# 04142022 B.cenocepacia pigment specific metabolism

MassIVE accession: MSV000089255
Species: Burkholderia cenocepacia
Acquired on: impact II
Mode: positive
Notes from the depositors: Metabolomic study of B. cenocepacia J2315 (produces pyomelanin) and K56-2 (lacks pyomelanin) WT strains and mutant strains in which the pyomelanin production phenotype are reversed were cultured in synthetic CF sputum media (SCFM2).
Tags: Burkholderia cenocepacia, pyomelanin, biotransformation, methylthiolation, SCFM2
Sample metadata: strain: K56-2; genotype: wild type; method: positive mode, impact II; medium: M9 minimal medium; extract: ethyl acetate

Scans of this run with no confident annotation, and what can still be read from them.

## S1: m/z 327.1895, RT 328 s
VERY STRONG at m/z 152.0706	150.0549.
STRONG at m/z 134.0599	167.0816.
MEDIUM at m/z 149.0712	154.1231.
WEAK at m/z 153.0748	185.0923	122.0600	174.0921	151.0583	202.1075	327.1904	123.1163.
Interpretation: Small ions: 154.1231 C9H16NO+, 123.1163 C9H15+. Ranked ion formulas (unconfirmed): C16H27N2O5+ 0.34.

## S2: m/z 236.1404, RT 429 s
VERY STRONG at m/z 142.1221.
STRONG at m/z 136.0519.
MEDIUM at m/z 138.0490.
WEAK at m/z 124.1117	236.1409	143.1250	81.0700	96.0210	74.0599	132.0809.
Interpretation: Small ions: 132.0809 C9H10N+, 124.1117 C8H14N+, 81.0700 C6H9+, 74.0599 C3H8NO+.

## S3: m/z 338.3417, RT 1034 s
VERY STRONG at m/z 256.2637 [C16H34NO+].
STRONG at m/z 338.3416 [C22H44NO+ precursor].
MEDIUM at m/z 88.0756 [C4H10NO+]	83.0855 [C6H11+]	257.2675	95.0858 [C7H11+]	81.0699 [C6H9+]	97.1012 [C7H13+]	69.0699 [C5H9+]	102.0911 [C5H12NO+]	107.0854 [C8H11+].
WEAK at m/z 109.1013 [C8H13+]	100.0760 [C5H10NO+]	79.0540 [C6H7+].
Interpretation: Tentatively N-cyclohexylhexadecanamide, CCCCCCCCCCCCCCCC(=O)NC1CCCCC1 or a related isomer (C22H43NO, [M+H]+). Likely class: Fatty Acyls.
Candidates for C22H43NO [M+H]+, with the chance of each: N-cyclohexylhexadecanamide, CCCCCCCCCCCCCCCC(=O)NC1CCCCC1, p=68% | not listed, p=32%

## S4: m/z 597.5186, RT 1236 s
VERY STRONG at m/z 115.0862 [C5H11N2O+]	597.5178 [C35H69N2O5+ precursor].
MEDIUM at m/z 70.0647 [C4H8N+]	116.0701 [C5H10NO2+].
WEAK at m/z 133.0970 [C5H13N2O2+]	324.2509 [C19H34NO3+]	116.0897	124.1125 [C8H14N+].
Interpretation: Tentatively 5-amino-2-(9-undecanoyloxynonadecanoylamino)pentanoic acid, CCCCCCCCCCC(=O)OC(CCCCCCCCCC)CCCCCCCC(=O)NC(CCCN)C(=O)O or a related isomer (C35H68N2O5, [M+H]+). Likely class: Carboxylic acids and derivatives.

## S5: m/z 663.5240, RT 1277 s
VERY STRONG at m/z 115.0863 [C5H11N2O+].
MEDIUM at m/z 116.0704 [C5H10NO2+]	70.0647 [C4H8N+]	352.2846 [C21H38NO3+]	663.5278 [C37H72N2NaO6+ precursor]	137.0683 [C5H10N2NaO+].
WEAK at m/z 133.0971 [C5H13N2O2+]	351.3012	159.0761 [C6H11N2O3+]	369.3107	333.2902 [C21H37N2O+].
Interpretation: C37H72N2NaO6+; most likely C37H72N2O6 as [M+Na]+. No structure assigned. Likely class: Carboxylic acids and derivatives. This ion alone may not settle the call.
